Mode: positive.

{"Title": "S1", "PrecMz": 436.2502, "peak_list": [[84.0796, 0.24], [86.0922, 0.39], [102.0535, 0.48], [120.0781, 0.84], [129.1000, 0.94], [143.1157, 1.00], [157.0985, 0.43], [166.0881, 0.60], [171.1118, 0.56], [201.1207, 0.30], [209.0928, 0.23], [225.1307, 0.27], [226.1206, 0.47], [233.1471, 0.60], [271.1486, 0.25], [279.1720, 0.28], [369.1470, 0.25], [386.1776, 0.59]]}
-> Small ions: 171.1118 C8H15N2O2+, 102.0535 C4H8NO2+, 84.0796 C5H10N+. Possible markers: 84.0796 (lysine or pipecolate immonium). No formula scored well. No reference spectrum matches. RT = 236 s

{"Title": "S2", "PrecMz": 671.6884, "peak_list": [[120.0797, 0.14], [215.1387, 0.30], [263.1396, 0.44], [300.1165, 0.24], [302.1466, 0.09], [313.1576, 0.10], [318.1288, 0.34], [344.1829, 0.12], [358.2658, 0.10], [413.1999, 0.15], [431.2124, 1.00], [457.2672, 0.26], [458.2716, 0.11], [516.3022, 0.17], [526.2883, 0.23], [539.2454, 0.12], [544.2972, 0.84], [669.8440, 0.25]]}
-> Small ions: 120.0797 C8H10N+. No formula scored well. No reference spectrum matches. RT = 239 s

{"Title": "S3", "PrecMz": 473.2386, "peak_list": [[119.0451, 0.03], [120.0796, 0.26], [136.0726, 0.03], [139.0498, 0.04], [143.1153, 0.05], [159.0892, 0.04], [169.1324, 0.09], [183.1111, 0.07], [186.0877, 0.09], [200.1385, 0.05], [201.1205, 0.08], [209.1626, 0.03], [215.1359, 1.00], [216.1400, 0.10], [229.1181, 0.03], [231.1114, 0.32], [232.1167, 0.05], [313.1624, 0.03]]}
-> Ion formula C24H33N4O6+; adduct and structure open. Some main peaks are unassigned, so the spectrum may be mixed. RT = 236 s

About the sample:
Source: Homo sapiens
MS platform: maXis
Method: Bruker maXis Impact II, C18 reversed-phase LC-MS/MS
Clinical group: cystic fibrosis
Extract: ethyl acetate and methanol
Material: sputum
Dataset: Longitudinal CF Sputum Samples
